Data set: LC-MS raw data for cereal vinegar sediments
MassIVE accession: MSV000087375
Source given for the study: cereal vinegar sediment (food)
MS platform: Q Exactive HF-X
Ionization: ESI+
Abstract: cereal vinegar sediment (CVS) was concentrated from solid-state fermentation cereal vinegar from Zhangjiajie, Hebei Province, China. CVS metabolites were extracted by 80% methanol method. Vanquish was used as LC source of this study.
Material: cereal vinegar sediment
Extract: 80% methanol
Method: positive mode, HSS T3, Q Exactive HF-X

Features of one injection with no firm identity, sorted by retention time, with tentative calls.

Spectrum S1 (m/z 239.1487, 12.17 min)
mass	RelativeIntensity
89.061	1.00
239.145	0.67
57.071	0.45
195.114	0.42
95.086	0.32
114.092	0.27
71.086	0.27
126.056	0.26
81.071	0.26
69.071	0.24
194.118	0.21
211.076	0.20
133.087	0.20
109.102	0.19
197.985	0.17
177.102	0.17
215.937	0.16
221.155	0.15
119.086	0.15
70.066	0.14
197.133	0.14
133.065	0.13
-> Low-mass fragments fit 133.087 C6H13O3+, 114.092 C6H12NO+, 109.102 C8H13+, 95.086 C7H11+, 89.061 C4H9O2+, 81.071 C6H9+, 71.086 C5H11+, 70.066 C4H8N+, 69.071 C5H9+.

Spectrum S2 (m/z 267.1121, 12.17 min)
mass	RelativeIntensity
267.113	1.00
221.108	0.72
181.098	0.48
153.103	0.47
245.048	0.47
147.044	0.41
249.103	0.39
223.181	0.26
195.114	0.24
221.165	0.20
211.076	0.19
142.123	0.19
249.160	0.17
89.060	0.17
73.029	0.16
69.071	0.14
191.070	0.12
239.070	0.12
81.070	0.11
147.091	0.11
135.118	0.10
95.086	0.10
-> Likely calcium adduct ion: CaC10H22NO3Na+.

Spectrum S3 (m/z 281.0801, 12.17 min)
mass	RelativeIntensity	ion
161.060	1.00	C10H9O2+
195.113	0.58
165.103	0.30
147.045	0.26	C9H7O2+
156.139	0.25
109.029	0.25	C6H5O2+
281.077	0.21
177.103	0.21
238.087	0.17
253.086	0.14	C16H13O3+ (loss of CO)
95.086	0.10
107.086	0.07
225.093	0.07	C15H13O2+ (loss of C2O2)
263.172	0.07
147.093	0.07
211.075	0.07
263.140	0.07
70.066	0.07
81.034	0.07	C5H5O+
67.055	0.07	C5H7+
207.006	0.06
81.071	0.06
-> Best ion formula, uncertain: C17H13O4+.

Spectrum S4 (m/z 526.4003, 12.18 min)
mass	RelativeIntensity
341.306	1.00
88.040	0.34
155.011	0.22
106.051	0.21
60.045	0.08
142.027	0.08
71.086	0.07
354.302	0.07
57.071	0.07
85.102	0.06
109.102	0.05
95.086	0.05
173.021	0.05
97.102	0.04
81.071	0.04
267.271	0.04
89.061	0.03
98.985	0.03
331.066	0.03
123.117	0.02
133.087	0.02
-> Tentative formulas, best first: C32H52N3O3+ (68% of fragment height). Low-mass fragments fit 109.102 C8H13+, 106.051 C3H8NO3+, 95.086 C7H11+, 88.040 C3H6NO2+, 85.102 C6H13+, 71.086 C5H11+, 60.045 C2H6NO+.

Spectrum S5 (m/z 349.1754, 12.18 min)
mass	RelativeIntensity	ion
218.082	1.00	C12H12NO3+
190.087	0.63	C11H12NO2+
304.133	0.20	C17H20O5+•
303.179	0.18
81.071	0.09	C6H9+
331.105	0.06
120.081	0.06	C8H10N+
95.050	0.06	C6H7O+
86.097	0.05	C5H12N+
204.775	0.05
109.101	0.05	C8H13+
-> Best ion formula, uncertain: C18H25N2O5+. Another ion of the same compound would help confirm this.

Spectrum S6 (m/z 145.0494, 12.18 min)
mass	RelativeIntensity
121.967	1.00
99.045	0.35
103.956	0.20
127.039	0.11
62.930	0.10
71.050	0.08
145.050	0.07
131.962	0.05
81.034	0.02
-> Composition C6H9O4+; not identified further. Much of the strong signal is not assigned to this ion.

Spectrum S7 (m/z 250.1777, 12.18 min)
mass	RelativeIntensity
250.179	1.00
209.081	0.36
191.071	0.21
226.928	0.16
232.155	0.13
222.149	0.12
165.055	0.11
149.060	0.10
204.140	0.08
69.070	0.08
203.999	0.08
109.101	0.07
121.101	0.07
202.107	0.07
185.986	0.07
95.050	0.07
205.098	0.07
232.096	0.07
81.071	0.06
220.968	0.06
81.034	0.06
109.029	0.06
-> Composition C13H25NNaO2+; not identified further. Another ion of the same compound would help confirm this.

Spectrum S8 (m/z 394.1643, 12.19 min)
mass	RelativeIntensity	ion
348.160	1.00	C22H22NO3+ (loss of CH2O2)
353.218	0.22
376.157	0.20	C23H22NO4+ (loss of H2O)
305.142	0.18	C20H19NO2+•
334.144	0.14	C21H20NO3+ (loss of C2H4O2)
394.169	0.08	precursor
86.097	0.07	C5H12N+
306.151	0.07	C20H20NO2+ (loss of C3H4O3)
334.208	0.07
333.137	0.06
349.162	0.05
377.103	0.05
178.122	0.04
371.228	0.04
273.101	0.04
155.010	0.04
230.057	0.03
85.102	0.03
335.209	0.03
376.207	0.03
73.934	0.03
223.146	0.03
-> Best ion formula, uncertain: C23H24NO5+.
